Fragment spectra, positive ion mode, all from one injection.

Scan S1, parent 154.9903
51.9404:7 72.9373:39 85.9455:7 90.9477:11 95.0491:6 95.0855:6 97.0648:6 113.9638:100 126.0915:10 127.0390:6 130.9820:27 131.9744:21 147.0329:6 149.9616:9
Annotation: Likely inorganic or metal-containing ion. Confidence 0.80. Observed at 0.5 min.

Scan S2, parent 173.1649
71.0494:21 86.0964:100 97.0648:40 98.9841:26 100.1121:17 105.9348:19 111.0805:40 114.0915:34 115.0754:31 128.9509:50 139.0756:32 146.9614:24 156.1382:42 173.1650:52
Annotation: Ion C9H21N2O+, likely [M+H]+ of C9H20N2O; structure open. Much of the strong signal is not assigned to this ion. Observed at 0.5 min.

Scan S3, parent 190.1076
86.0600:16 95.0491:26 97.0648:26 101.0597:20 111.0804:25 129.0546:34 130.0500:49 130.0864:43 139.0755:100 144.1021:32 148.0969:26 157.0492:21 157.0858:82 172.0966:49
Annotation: The ion is C8H16NO4+. Class: Carboxylic acids and derivatives. Confidence 0.99. Observed at 0.5 min.
Fragment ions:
- 172.0966: C8H14NO3+
- 148.0969: C6H14NO3+
- 144.1021: C7H14NO2+
- 130.0864: C6H12NO2+
- 130.0500: C5H8NO3+
- 129.0546: C6H9O3+
- 111.0804: C7H11O+
- 101.0597: C5H9O2+
- 97.0648: C6H9O+
- 95.0491: C6H7O+
- 86.0600: C4H8NO+

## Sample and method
Sample origin: Homo sapiens
MS platform: Q Exactive
Preparation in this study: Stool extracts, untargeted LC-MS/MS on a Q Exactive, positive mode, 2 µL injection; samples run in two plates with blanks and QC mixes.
Method: positive mode, Q Exactive
Material: stool
Clinical group: schizophrenia
Title: Schizophrenia and aging study
